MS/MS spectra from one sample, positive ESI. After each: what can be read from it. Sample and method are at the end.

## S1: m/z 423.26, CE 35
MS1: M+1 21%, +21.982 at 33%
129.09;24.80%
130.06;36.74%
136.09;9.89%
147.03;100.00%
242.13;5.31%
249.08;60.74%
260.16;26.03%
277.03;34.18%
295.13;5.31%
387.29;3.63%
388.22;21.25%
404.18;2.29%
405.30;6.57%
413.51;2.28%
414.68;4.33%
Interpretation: Best ion formula, uncertain: C21H35N4O5+. This spectrum alone may not be enough to confirm it. Retention time: 1109 s.

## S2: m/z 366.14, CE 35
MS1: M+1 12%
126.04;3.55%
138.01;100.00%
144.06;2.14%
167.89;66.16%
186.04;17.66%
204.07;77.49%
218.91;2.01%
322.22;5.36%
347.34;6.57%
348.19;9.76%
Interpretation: Best ion formula, uncertain: C14H24NO10+. This spectrum alone may not be enough to confirm it. Retention time: 1858 s.

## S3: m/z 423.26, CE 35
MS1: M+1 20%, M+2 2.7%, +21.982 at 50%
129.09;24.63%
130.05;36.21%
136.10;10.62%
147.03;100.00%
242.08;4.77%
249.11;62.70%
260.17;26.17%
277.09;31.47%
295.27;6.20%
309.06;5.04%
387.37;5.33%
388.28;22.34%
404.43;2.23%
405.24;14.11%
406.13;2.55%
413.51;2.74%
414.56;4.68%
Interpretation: Best ion formula, uncertain: C21H35N4O5+. This spectrum alone may not be enough to confirm it. Retention time: 947 s.

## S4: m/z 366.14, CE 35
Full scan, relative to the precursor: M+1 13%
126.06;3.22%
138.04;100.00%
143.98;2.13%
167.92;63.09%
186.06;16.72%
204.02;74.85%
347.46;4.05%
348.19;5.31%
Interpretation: Best ion formula, uncertain: C14H24NO10+. This spectrum alone may not be enough to confirm it. Retention time: 2071 s.

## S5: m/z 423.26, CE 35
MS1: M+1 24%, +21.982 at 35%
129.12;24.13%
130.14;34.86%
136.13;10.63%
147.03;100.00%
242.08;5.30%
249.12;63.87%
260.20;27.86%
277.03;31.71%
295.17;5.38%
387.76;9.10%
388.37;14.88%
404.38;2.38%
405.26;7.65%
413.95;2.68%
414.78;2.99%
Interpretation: Best ion formula, uncertain: C21H35N4O5+. This spectrum alone may not be enough to confirm it. Confidence 0.57. Retention time: 1117 s.

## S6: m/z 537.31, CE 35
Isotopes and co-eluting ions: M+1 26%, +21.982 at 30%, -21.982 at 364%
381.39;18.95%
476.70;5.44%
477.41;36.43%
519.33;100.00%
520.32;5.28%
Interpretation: Best ion formula, uncertain: C33H46O4P+. This spectrum alone may not be enough to confirm it. Retention time: 940 s.

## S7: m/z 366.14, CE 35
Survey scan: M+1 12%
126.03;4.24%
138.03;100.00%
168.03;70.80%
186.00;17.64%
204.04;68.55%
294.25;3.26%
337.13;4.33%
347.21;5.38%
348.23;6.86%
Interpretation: Best ion formula, uncertain: C14H24NO10+. This spectrum alone may not be enough to confirm it. Retention time: 1480 s.

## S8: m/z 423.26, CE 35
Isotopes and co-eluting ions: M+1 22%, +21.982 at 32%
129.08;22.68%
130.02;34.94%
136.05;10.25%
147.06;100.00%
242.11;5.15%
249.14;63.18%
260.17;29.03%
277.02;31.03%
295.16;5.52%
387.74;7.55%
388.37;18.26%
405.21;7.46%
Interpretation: Best ion formula, uncertain: C21H35N4O5+. This spectrum alone may not be enough to confirm it. Confidence 0.72. Retention time: 1031 s.

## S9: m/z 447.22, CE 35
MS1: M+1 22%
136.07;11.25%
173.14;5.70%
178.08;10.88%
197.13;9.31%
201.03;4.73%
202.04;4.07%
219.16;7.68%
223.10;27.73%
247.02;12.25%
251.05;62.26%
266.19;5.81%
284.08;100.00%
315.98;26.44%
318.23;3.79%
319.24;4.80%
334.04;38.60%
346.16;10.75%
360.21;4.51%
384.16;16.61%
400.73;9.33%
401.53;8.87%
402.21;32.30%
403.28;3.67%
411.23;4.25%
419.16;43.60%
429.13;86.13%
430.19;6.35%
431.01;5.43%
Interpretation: Best ion formula, uncertain: C22H31N4O6+. This spectrum alone may not be enough to confirm it. Retention time: 2177 s.

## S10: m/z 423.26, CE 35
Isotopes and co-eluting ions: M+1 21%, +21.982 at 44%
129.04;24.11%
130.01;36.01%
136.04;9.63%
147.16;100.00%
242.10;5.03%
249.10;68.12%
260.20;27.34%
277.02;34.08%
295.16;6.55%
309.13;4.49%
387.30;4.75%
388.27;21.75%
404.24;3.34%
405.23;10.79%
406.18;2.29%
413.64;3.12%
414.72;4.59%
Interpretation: Best ion formula, uncertain: C21H35N4O5+. This spectrum alone may not be enough to confirm it. Confidence 0.73. Retention time: 954 s.

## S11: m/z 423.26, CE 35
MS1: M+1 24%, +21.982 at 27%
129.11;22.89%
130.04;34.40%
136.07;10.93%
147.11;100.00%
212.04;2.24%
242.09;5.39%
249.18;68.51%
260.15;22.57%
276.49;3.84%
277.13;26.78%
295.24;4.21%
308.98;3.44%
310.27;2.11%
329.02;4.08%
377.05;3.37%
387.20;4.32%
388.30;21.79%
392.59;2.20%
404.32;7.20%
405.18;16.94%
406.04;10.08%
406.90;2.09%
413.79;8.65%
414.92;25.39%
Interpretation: Best ion formula, uncertain: C21H35N4O5+. This spectrum alone may not be enough to confirm it. Retention time: 1182 s.

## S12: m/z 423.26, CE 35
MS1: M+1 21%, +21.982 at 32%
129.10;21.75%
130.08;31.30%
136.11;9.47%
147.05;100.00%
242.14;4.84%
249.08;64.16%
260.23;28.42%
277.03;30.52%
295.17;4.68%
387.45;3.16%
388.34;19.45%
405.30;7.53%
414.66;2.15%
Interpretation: Best ion formula, uncertain: C21H35N4O5+. This spectrum alone may not be enough to confirm it. Retention time: 1025 s.

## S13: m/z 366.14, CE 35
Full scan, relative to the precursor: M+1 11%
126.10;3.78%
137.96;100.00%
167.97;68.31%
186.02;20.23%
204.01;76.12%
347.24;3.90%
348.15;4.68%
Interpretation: Best ion formula, uncertain: C14H24NO10+. This spectrum alone may not be enough to confirm it. Retention time: 2062 s.

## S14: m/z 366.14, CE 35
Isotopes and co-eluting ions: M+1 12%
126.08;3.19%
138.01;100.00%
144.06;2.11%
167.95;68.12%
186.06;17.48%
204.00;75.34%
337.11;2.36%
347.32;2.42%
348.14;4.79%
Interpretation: Tentatively Glycan Lacto-N-biose, CC(=O)NC1C(O)OC(CO)C(O)C1OC1OC(CO)C(O)C(O)C1O or a related isomer (C14H25NO11, [M+H-H2O]+). This spectrum alone may not be enough to confirm it. Confidence 0.60. Retention time: 1924 s.
Chance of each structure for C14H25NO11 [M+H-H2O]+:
  Glycan Lacto-N-biose, CC(=O)NC1C(O)OC(CO)C(O)C1OC1OC(CO)C(O)C(O)C1O 0.13
  Gal.beta.1-4GlcNAc, CC(=O)NC1C(O)OC(CO)C(OC2OC(CO)C(O)C(O)C2O)C1O 0.04
  GlcNAcbeta1-3Galbeta, CC(=O)NC1C(OC2C(O)C(O)OC(CO)C2O)OC(CO)C(O)C1O 0.03
  beta-Galp-(1->6)-GlcNAcp, CC(=O)NC1C(O)OC(COC2OC(CO)C(O)C(O)C2O)C(O)C1O 0.03
  something else 0.77

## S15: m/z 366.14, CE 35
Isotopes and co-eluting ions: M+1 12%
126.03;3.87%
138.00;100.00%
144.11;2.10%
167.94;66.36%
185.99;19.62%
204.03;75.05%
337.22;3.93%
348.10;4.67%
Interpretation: Best ion formula, uncertain: C14H24NO10+. This spectrum alone may not be enough to confirm it. Retention time: 1918 s.

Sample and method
Organism: Homo sapiens
Mass spectrometer: Thermo LTQ XL
This injection: material: sweat; treatment: exercise on treadmill; method: gel loaded with 2ug_Protein; fraction: gel slice E; chromatography: Reversed phase; Easy-Spray PepMap 50µm x 150µm, 100Å, 2µm
Project: The in-gel proteomic characterization of exercise-induced sweat - (part III)
Accession: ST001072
